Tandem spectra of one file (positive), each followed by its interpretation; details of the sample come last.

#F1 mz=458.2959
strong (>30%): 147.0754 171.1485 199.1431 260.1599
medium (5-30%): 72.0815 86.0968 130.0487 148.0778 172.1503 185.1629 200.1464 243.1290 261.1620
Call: [M+H]+ of C21H39N5O6; a weak lead is CCC(C)C(NC(=O)C(NC(=O)C(N)C(C)C)C(C)C)C(=O)NC(CCC(N)=O)C(=O)O or something close to it. It comes off at 2.2 min.
Ranked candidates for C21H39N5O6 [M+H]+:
  CCC(C)C(NC(=O)C(NC(=O)C(N)C(C)C)C(C)C)C(=O)NC(CCC(N)=O)C(=O)O: 30%
  CC(C)CC(NC(=O)C(NC(=O)C(N)C(C)C)C(C)C)C(=O)NC(CCC(N)=O)C(=O)O (in silico): 11%
  none of these: 59%
Peak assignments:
  260.1599: C11H22N3O4+
  243.1290: C6H19N4O6+
  199.1431: C10H19N2O2+
  171.1485: C9H19N2O+
  147.0754: C5H11N2O3+
  130.0487: C5H8NO3+
  86.0968: C5H12N+
  72.0815: C4H10N+

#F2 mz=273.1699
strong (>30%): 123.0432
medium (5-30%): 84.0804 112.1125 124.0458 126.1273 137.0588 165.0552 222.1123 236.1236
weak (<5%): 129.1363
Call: By mass alone: 126.1273 C8H16N+, 112.1125 C7H14N+, 84.0804 C5H10N+. Formula candidates: C15H21N4O+ 0.37. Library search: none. It comes off at 2.2 min.

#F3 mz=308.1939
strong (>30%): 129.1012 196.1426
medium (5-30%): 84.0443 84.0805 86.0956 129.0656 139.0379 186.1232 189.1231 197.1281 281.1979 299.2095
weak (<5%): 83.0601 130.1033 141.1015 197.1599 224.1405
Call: By mass alone: 86.0956 C5H12N+, 84.0805 C5H10N+, 84.0443 C4H6NO+. No formula scored well. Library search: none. It comes off at 2.2 min.

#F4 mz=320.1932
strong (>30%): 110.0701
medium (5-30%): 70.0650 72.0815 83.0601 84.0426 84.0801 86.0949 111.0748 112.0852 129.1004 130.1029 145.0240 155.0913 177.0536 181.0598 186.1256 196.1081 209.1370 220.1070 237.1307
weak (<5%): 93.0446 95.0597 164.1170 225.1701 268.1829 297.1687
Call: Ion formula probably C15H27N3NaO3+. This ion alone may not settle the call. It comes off at 2.3 min.
Peak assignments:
  186.1256: C11H17NNa+
  181.0598: C8H9N2O3+
  112.0852: C3H11N3Na+
  95.0597: C5H7N2+
  93.0446: C5H5N2+
  84.0801: C5H10N+
  84.0426: C2H7NNaO+
  83.0601: C4H7N2+
  72.0815: C4H10N+
  70.0650: C4H8N+

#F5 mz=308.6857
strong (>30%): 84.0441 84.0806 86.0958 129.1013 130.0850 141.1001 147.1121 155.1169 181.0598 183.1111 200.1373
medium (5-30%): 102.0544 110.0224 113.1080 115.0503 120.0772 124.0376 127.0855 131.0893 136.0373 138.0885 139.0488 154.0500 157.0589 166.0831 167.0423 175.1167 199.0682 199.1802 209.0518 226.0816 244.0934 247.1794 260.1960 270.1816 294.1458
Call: By mass alone: 102.0544 C4H8NO2+, 86.0958 C5H12N+, 84.0806 C5H10N+, 84.0441 C4H6NO+. No formula scored well. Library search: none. It comes off at 2.3 min.

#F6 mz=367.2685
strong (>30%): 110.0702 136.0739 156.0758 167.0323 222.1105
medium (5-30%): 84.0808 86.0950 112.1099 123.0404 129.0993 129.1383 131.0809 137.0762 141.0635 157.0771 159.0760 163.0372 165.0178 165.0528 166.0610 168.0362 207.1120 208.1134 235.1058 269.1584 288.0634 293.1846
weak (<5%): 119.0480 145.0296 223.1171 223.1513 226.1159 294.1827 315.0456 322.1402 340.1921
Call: Likely NCCCNCCCCNCCCNC(=O)CCc1ccc(O)c(O)c1 (C19H34N4O3, [M+H]+). Class: Phenols. This scan alone may not settle the call. It comes off at 2.3 min.
Ranked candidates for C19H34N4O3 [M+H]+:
  NCCCNCCCCNCCCNC(=O)CCc1ccc(O)c(O)c1: 70%
  NCCCNCCCCN(CCCN)C(=O)CCc1ccc(O)c(O)c1: 4%
  none of these: 26%
Peak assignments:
  293.1846: C16H25N2O3+ (*CCCCNCCCNC(=O)CCc1ccc(O)c(O)c1)
  269.1584: C12H21N4O3+ (loss of C7H14)
  223.1171: C10H15N4O2+
  207.1120: C11H15N2O2+
  167.0323: C6H5N3O3+•
  166.0610: C7H8N3O2+
  163.0372: C7H5N3O2+•
  159.0760: C6H11N2O3+
  156.0758: C6H10N3O2+
  131.0809: C5H11N2O2+
  129.1383: C7H17N2+ (*CCCCNCCCN)
  119.0480: C8H7O+
  110.0702: C5H8N3+
  84.0808: C5H10N+

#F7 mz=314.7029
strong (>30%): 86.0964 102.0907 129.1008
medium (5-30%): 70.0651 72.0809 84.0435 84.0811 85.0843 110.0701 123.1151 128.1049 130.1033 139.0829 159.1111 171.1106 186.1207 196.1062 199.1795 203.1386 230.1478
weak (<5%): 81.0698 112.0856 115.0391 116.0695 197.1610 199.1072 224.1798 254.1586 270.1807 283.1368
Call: By mass alone: 86.0964 C5H12N+, 84.0811 C5H10N+, 84.0435 C4H6NO+, 72.0809 C4H10N+, 70.0651 C4H8N+. No formula scored well. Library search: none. It comes off at 2.3 min.

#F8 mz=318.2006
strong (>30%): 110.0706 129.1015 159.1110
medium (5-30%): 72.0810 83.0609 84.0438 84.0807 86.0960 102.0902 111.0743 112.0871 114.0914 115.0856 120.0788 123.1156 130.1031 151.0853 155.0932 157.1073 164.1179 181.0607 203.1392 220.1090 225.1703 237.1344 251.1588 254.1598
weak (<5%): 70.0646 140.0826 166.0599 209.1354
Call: Ion formula probably C14H28N3O5+. The call may need more than this one scan. It comes off at 2.3 min.
Peak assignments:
  251.1588: C10H23N2O5+ (loss of C4H5N)
  203.1392: C9H19N2O3+
  166.0599: C7H8N3O2+
  164.1179: C9H14N3+
  151.0853: C8H11N2O+
  123.1156: C9H15+
  115.0856: C5H11N2O+
  114.0914: C6H12NO+
  112.0871: C5H10N3+
  110.0706: C5H8N3+
  102.0902: C5H12NO+
  86.0960: C5H12N+
  84.0807: C5H10N+
  84.0438: C4H6NO+
  83.0609: C4H7N2+
  72.0810: C4H10N+
  70.0646: C4H8N+

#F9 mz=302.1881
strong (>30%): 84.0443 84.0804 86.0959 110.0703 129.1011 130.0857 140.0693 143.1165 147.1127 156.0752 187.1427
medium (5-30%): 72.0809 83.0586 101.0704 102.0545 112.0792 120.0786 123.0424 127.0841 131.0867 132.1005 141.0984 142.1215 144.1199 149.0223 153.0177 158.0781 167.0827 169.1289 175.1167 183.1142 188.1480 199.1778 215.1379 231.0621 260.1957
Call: By mass alone: 110.0703 C5H8N3+, 102.0545 C4H8NO2+, 101.0704 C4H9N2O+, 86.0959 C5H12N+, 84.0804 C5H10N+, 84.0443 C4H6NO+, 72.0809 C4H10N+. No formula scored well. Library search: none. It comes off at 2.4 min.

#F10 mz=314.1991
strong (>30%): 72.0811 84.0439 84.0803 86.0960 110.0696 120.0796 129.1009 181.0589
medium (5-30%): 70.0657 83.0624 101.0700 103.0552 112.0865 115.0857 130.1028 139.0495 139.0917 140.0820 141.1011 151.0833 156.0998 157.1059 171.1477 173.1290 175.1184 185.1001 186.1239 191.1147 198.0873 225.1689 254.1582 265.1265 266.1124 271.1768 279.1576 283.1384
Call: By mass alone: 115.0857 C5H11N2O+, 101.0700 C4H9N2O+, 86.0960 C5H12N+, 84.0803 C5H10N+, 84.0439 C4H6NO+, 72.0811 C4H10N+, 70.0657 C4H8N+. No formula scored well. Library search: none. It comes off at 2.4 min.

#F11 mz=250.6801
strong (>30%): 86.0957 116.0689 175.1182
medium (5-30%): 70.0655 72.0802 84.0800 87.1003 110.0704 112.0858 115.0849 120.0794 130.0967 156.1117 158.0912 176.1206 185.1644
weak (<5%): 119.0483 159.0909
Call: No formula scored well. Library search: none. It comes off at 2.4 min.

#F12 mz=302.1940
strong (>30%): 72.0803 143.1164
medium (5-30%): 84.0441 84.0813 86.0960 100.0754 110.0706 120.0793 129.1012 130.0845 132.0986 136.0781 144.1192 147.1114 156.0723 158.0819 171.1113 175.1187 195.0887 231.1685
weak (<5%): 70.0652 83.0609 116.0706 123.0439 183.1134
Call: By mass alone: 110.0706 C5H8N3+, 86.0960 C5H12N+, 84.0813 C5H10N+, 84.0441 C4H6NO+, 72.0803 C4H10N+. No formula scored well. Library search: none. It comes off at 2.4 min.

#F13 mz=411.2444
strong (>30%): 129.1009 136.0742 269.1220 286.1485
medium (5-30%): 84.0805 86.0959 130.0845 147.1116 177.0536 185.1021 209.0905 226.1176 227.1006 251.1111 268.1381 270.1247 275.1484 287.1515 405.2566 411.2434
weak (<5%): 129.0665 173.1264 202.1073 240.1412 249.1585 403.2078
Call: By mass alone: 147.1116 C6H15N2O2+, 86.0959 C5H12N+, 84.0805 C5H10N+. No formula scored well. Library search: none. It comes off at 2.4 min.

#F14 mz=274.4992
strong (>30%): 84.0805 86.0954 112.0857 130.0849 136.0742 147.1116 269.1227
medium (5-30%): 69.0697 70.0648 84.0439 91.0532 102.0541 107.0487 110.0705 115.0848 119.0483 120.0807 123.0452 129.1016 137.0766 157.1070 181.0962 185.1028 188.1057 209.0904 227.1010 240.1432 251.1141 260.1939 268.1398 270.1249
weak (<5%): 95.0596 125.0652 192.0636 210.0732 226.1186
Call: By mass alone: 70.0648 C4H8N+, 69.0697 C5H9+. No formula scored well. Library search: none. It comes off at 2.4 min.

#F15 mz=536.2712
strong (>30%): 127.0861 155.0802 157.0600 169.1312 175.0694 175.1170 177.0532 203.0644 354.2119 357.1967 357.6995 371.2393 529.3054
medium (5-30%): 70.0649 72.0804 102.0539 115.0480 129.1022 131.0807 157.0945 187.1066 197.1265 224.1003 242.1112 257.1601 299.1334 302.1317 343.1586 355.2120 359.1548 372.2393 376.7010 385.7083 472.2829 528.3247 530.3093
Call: By mass alone: 157.0600 C6H9N2O3+, 131.0807 C5H11N2O2+, 102.0539 C4H8NO2+, 72.0804 C4H10N+, 70.0649 C4H8N+. No formula scored well. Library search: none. It comes off at 2.5 min.

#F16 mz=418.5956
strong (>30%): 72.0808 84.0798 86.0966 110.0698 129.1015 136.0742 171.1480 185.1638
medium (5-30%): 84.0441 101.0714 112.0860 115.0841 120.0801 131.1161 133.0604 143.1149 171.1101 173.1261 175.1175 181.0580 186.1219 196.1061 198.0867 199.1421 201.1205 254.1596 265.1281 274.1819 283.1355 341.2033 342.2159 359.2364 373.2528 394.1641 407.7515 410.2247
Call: By mass alone: 112.0860 C5H10N3+, 101.0714 C4H9N2O+, 86.0966 C5H12N+, 84.0798 C5H10N+, 84.0441 C4H6NO+, 72.0808 C4H10N+. No formula scored well. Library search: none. It comes off at 2.5 min.

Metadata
Organism or sample type: Solanum tuberosum
MS platform: maXis
Preparation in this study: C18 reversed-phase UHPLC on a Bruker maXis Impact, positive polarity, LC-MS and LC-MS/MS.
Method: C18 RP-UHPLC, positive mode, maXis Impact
Title: Food potato 2018
MassIVE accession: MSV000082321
